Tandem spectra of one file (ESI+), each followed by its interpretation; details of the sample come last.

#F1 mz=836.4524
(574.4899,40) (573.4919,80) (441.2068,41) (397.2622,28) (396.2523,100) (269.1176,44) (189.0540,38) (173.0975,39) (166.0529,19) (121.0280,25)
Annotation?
Not annotated. Retention time: 11.5 min.

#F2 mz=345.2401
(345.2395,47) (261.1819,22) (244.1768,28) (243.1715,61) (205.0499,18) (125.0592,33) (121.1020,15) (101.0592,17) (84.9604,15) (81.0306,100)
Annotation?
Best ion formula, uncertain: C20H34NaO3+. Retention time: 11.3 min.
Peak formulas, by exact mass: m/z 81.0306 C3H6NaO+; m/z 101.0592 C5H9O2+; m/z 121.1020 C9H13+; m/z 125.0592 C7H9O2+; m/z 243.1715 C15H24NaO+; m/z 261.1819 C15H26NaO2+ (loss of C5H8O); m/z 345.2395 precursor

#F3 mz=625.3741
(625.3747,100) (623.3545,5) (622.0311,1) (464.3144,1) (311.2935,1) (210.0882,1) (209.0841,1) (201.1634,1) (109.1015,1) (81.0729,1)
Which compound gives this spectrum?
Best ion formula, uncertain: C37H53O8+. Retention time: 11.8 min.

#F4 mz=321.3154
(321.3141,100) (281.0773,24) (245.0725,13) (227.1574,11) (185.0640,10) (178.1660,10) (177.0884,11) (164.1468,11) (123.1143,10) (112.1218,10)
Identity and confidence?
Best ion formula, uncertain: C22H41O+. A better scan would help confirm this. Retention time: 11.3 min.

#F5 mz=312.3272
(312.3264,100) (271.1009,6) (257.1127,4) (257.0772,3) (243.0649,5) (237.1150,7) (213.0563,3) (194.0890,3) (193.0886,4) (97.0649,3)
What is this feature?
Best ion formula, uncertain: C20H42NO+. A better scan would help confirm this. Retention time: 11.4 min.

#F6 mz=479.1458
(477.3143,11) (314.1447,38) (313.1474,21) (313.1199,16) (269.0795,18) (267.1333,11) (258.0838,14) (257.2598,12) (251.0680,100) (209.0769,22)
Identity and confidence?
The ion is C28H24NaO6+. A better scan would help confirm this. Retention time: 11.7 min.

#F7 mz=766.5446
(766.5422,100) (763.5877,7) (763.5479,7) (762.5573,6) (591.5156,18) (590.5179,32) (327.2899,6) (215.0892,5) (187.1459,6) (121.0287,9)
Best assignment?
Best ion formula, uncertain: C41H77NNaO10+. This ion alone may not settle the call. Retention time: 11.7 min.

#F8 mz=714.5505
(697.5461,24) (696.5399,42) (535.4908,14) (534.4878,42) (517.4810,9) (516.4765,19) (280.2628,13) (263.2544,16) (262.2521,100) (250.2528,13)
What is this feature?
A weak lead: HexCer 34:2;O3, C40H75NO9, [M+H]+. Retention time: 11.4 min.
Peak formulas, by exact mass: m/z 250.2528 C17H32N+; m/z 262.2521 C18H32N+; m/z 280.2628 C18H34NO+; m/z 516.4765 C34H62NO2+; m/z 534.4878 C34H64NO3+; m/z 696.5399 C40H74NO8+ (loss of H2O); m/z 697.5461 C40H75NO8+•

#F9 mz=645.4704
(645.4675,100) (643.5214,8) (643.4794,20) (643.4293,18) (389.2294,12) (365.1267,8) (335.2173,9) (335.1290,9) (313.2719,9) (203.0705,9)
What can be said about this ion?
Best ion formula, uncertain: C37H66NaO7+. A better scan would help confirm this. Retention time: 11.8 min.

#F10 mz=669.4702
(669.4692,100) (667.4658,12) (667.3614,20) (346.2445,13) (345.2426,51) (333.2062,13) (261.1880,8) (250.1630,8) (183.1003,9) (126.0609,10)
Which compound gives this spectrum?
No annotation. Retention time: 11.5 min.

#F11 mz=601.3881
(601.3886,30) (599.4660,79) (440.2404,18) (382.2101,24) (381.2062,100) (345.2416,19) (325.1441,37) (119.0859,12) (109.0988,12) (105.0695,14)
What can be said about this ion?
Small ions: 119.0859 C9H11+, 105.0695 C8H9+. Retention time: 11.6 min.

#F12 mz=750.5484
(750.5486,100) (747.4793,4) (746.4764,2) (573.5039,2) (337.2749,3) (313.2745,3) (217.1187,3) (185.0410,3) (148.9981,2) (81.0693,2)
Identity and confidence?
The ion is C41H77NNaO9+. This ion alone may not settle the call. Retention time: 11.8 min.

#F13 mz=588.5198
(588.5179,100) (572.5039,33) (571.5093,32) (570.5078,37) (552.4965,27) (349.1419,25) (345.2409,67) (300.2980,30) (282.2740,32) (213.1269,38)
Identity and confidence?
Best ion formula, uncertain: C34H70NO6+. Retention time: 11.8 min.

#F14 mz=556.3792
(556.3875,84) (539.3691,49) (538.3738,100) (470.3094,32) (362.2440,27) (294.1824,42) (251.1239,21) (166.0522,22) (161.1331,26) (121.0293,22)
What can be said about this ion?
Small ions: 161.1331 C12H17+. Retention time: 11.5 min.

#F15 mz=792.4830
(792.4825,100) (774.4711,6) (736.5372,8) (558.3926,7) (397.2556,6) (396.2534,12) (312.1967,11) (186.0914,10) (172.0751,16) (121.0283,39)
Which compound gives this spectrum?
Losses from the precursor: H2O to 774.4711. Retention time: 11.6 min.

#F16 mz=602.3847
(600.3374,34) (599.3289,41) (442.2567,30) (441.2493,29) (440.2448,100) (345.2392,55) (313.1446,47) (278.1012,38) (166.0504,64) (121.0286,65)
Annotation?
No annotation. Retention time: 11.7 min.

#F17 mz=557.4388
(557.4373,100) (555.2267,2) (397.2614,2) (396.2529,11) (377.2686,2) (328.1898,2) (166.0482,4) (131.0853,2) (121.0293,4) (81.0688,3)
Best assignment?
Small ions: 131.0853 C10H11+. Retention time: 11.5 min.

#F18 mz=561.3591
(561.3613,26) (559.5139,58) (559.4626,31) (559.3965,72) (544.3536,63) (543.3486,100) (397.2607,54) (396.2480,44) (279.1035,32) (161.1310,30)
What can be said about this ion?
Losses from the precursor: H2O to 543.3486. Retention time: 11.7 min.

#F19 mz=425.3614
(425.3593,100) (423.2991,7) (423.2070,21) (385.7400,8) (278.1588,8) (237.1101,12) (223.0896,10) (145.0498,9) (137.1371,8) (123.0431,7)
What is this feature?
Unassigned. Retention time: 11.6 min.

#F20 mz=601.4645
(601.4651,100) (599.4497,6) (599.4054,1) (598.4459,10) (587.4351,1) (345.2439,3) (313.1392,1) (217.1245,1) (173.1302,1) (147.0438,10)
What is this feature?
Unassigned. Retention time: 11.4 min.

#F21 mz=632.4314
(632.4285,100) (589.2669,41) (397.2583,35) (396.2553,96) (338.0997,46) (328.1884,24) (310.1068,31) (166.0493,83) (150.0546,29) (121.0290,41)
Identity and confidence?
Tentative formulas, best first: C32H62N3O7S+ (79% of fragment height). Retention time: 11.4 min.

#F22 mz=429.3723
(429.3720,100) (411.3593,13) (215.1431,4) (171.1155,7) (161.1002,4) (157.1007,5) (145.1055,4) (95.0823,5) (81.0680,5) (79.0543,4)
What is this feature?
The ion is C29H49O2+. Retention time: 11.5 min.

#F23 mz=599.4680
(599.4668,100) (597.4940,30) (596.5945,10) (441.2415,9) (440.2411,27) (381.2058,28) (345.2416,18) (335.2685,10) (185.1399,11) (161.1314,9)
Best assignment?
Best ion formula, uncertain: C38H63O5+. Retention time: 11.6 min.

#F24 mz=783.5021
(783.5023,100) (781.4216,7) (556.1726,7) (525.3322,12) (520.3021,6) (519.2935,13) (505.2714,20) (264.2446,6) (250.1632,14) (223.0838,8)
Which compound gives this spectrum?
Best ion formula, uncertain: C44H72NaO10+. A better scan would help confirm this. Retention time: 11.6 min.

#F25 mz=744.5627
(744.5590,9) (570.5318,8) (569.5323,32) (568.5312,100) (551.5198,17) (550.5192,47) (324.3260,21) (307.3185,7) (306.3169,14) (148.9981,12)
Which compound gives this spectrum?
Ion C41H78NO10+, likely [M+H]+ of C41H77NO10; structure open. Class: Sphingolipids. Retention time: 11.6 min.
Peak formulas, by exact mass: m/z 306.3169 C21H40N+; m/z 324.3260 C21H42NO+; m/z 550.5192 C35H68NO3+; m/z 568.5312 C35H70NO4+; m/z 744.5590 precursor
Possible structures for C41H77NO10 [M+H]+ (probability): CCCCCCCCCCCCC(O)C(=O)NC(COC1OC(C(=O)O)C(O)C(O)C1O)C(O)CCCCCCCCCC1CC1CCCCCC: 0.30; CCCCCCCCCCCCC(O)C(=O)NC(COC1OC(C(=O)O)C(O)C(O)C1O)C(O)CCCCCCCCCC1(CCCCCC)CC1: 0.04; something else: 0.66

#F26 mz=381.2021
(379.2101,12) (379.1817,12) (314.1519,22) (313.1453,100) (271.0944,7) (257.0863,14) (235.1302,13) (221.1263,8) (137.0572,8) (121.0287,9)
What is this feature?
Best ion formula, uncertain: C22H30NaO4+. A better scan would help confirm this. Retention time: 11.7 min.

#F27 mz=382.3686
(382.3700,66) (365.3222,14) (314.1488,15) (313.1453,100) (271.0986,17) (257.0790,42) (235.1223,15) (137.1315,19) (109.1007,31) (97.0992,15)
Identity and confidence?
Small ions: 109.1007 C8H13+. Retention time: 11.4 min.

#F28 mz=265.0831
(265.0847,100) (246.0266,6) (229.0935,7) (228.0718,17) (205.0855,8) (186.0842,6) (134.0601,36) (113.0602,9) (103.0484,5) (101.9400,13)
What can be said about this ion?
The ion is C15H14NaO3+. This ion alone may not settle the call. Retention time: 11.7 min.

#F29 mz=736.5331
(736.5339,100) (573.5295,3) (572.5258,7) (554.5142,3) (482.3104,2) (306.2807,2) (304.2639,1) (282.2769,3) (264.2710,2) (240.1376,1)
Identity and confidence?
Best ion formula, uncertain: C40H75NNaO9+. Retention time: 11.5 min.
Peak formulas, by exact mass: m/z 240.1376 C16H18NO+; m/z 304.2639 C20H34NO+; m/z 306.2807 C20H36NO+; m/z 554.5142 C34H68NO4+; m/z 572.5258 C34H70NO5+; m/z 736.5339 precursor

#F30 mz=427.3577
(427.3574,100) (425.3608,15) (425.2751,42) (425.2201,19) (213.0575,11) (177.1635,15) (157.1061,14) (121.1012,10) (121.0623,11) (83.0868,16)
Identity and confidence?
Small ions: 121.1012 C9H13+. Retention time: 11.3 min.

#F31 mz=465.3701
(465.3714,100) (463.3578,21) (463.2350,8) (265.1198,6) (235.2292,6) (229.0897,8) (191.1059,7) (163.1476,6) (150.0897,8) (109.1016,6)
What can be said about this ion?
Best ion formula, uncertain: C30H50NaO2+. This ion alone may not settle the call. Retention time: 11.4 min.

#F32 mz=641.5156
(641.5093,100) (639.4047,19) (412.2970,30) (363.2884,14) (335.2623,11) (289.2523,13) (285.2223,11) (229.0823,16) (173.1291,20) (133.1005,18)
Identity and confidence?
Small ions: 133.1005 C10H13+. Retention time: 11.7 min.

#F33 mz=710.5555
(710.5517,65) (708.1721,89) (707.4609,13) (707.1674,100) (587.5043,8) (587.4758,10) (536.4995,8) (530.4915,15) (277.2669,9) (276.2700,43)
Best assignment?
Losses from the precursor: C6H12O6 to 530.4915. Retention time: 11.8 min.

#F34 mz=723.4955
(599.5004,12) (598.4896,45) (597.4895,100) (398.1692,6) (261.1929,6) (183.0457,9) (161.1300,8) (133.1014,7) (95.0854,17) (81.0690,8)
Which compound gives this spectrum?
Ion C41H72O8P+, likely [M+H]+ of C41H71O8P; structure open. Class: Glycerophospholipids. Retention time: 11.6 min.
Peak formulas, by exact mass: m/z 81.0690 C6H9+; m/z 95.0854 C7H11+; m/z 133.1014 C10H13+; m/z 597.4895 C39H65O4+; m/z 599.5004 C39H67O4+
Possible structures for C41H71O8P [M+H]+ (probability): CCC=CCC=CCC=CCC=CCCCCCCCCC(=O)OC(COC(=O)CCCCCCCC=CCCCC)COP(=O)(O)OCC: 0.10; CCC=CCC=CCC=CCCCCCCCC(=O)OC(COC(=O)CCCCCCCC=CCC=CCCCCC)COP(=O)(O)OCC: 0.09; CCC=CCC=CCC=CCCCCCCCCCC(=O)OC(COC(=O)CCCCCCCC=CCC=CCCC)COP(=O)(O)OCC: 0.08; CCC=CCC=CCC=CCCCCCC(=O)OC(COC(=O)CCCCCCCCCC=CCC=CCCCCC)COP(=O)(O)OCC: 0.08; CCC=CCC=CCC=CCC=CCCCCC(=O)OC(COC(=O)CCCCCCCC=CCCCCCCCC)COP(=O)(O)OCC: 0.06; something else: 0.59

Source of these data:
Organism: Citrus sinensis
Instrument: maXis 4G
Preparation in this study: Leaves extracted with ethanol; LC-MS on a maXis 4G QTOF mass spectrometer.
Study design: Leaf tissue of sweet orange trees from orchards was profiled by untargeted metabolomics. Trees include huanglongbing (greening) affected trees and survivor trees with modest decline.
Method: maXis 4G LC-MS
Extract: ethanol
Material: leaf
Title: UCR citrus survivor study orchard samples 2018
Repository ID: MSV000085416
